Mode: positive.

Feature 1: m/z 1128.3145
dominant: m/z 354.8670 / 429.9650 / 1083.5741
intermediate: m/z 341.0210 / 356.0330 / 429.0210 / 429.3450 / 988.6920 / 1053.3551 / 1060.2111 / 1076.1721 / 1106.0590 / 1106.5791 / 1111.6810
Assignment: Likely siloxane background ion. A better scan would help confirm this. Retention 22.9 min.

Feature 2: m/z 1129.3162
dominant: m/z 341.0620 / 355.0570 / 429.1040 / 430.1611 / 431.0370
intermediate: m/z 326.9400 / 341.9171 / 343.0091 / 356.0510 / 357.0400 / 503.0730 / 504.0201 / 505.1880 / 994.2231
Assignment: Likely siloxane background ion. A better scan would help confirm this. Retention 22.0 min.

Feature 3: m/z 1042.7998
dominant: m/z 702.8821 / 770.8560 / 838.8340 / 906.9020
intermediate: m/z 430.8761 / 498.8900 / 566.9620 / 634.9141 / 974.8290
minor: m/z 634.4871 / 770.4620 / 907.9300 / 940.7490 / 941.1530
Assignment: Probably not a sample metabolite as such: salt cluster ion, C15H13O28F3Na15+. A better scan would help confirm this. Retention 22.0 min.

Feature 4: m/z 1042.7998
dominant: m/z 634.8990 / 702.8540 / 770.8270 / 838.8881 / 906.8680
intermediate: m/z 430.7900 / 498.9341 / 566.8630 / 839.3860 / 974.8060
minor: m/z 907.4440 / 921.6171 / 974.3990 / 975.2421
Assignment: Probably not a sample metabolite as such: salt cluster ion, C15H13O28F3Na15+. A better scan would help confirm this. Retention 21.3 min.

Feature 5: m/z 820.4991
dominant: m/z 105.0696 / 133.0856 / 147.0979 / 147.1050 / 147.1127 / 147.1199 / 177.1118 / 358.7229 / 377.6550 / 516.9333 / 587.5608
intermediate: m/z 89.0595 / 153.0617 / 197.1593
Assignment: Small ions: 147.1127 C6H15N2O2+, 133.0856 C6H13O3+, 105.0696 C8H9+, 89.0595 C4H9O2+. No confident formula. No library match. Retention 21.7 min.

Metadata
Organism or sample type: Komagataella phaffii
Instrument: Orbitrap ID-X
Study design: Lipidomics of the yeast Komagataella phaffii by reverse-phase LC-MS/MS and MSn on an Orbitrap ID-X. The data set serves lipid annotation using MS3 fragmentation; no experimental groups are compared.
Material: yeast cells
Method: reverse phase, positive mode, MSn (MS3) on Orbitrap ID-X
Title: Komagataella phaffii lipids RP IDX
